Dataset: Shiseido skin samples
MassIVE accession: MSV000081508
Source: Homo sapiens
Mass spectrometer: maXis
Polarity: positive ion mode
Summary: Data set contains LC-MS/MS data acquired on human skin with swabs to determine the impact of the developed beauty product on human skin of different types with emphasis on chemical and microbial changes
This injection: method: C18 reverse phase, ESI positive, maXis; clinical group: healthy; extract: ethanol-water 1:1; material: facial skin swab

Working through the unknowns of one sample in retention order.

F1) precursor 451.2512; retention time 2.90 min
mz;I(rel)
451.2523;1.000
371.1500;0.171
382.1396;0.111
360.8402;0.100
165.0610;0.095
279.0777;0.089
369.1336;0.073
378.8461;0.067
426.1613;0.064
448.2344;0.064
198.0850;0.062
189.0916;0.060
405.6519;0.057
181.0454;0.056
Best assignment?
Tentative composition C19H40NaO10+. This ion alone may not settle the call.

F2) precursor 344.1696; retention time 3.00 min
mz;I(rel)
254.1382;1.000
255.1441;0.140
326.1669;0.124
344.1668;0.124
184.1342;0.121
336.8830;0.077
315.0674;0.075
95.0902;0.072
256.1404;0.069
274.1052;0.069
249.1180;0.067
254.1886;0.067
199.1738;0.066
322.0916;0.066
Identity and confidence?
Candidate ion formulas, none certain: C16H26NO7+ (57% of fragment height).

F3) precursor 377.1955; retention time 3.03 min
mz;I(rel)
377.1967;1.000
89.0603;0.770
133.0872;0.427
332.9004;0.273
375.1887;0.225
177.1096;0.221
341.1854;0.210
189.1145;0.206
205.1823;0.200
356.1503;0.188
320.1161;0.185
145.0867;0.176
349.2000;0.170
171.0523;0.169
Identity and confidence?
Precursor loses CO to 349.2000. Low-mass fragments fit 89.0603 C4H9O2+. Commonly read as 89.0603 (polyethylene glycol unit), though other structures fit.

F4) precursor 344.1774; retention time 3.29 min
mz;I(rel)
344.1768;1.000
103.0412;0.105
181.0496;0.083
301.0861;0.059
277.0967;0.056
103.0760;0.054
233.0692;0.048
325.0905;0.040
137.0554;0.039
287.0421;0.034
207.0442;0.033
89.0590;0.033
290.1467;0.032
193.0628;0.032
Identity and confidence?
Precursor loses 3 H2O to 290.1467. Low-mass fragments fit 89.0590 C4H9O2+. Commonly read as 89.0590 (polyethylene glycol unit), though other structures fit.

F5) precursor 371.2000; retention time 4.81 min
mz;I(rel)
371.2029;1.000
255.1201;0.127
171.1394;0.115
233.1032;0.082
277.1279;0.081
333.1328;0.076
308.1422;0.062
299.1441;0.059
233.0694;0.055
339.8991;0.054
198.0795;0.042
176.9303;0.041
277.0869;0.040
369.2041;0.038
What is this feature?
Unknown.

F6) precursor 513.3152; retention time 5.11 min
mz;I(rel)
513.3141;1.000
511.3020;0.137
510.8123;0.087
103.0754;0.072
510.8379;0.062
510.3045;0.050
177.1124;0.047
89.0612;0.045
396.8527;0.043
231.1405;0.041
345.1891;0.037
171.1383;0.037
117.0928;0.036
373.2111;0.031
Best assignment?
Low-mass fragments fit 117.0928 C6H13O2+, 89.0612 C4H9O2+. Commonly read as 89.0612 (polyethylene glycol unit), though other structures fit.

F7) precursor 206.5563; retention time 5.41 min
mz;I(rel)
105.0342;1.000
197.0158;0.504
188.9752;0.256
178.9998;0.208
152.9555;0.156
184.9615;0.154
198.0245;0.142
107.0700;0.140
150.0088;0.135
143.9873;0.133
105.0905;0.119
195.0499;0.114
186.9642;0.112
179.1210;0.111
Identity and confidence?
Unassigned.

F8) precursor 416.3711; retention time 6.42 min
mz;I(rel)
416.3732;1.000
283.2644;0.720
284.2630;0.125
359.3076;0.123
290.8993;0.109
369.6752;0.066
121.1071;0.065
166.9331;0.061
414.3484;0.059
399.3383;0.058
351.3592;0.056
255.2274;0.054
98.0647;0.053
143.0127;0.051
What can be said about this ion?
Candidate ion formulas, none certain: C24H50NO4+ (38% of fragment height).

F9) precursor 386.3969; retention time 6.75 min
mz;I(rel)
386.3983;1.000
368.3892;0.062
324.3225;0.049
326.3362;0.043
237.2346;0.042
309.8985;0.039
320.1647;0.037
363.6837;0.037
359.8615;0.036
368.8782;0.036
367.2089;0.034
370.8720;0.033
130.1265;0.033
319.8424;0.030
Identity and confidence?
Tentative composition C24H52NO2+. This scan alone may not settle the call.

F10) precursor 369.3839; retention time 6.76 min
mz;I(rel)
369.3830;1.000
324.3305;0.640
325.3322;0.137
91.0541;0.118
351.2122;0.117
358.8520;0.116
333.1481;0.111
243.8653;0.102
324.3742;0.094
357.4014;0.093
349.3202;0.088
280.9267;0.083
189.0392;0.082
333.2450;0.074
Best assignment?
Composition C23H49N2O+; not identified further. This scan alone may not settle the call.

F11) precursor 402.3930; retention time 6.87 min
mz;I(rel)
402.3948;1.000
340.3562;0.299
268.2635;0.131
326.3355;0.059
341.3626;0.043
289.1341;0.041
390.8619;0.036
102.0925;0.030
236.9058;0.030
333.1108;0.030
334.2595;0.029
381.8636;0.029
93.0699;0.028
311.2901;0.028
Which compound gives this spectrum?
Tentative composition C24H52NO3+.

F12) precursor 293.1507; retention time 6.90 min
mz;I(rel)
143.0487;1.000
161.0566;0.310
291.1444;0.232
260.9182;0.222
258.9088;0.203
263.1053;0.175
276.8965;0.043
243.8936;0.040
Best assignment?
Tentative composition C18H22NaO2+. This ion alone may not settle the call. Confidence 0.72.
Assigned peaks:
- 161.0566 C8H10NaO2+
- 263.1053 C16H16NaO2+ (loss of C2H6)

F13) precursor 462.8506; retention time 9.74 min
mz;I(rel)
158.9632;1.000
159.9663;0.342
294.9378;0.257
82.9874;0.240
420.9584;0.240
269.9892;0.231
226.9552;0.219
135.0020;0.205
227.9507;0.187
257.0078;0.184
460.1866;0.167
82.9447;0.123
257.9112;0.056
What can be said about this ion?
Likely inorganic or metal-containing ion. This scan alone may not settle the call. Confidence 0.60.
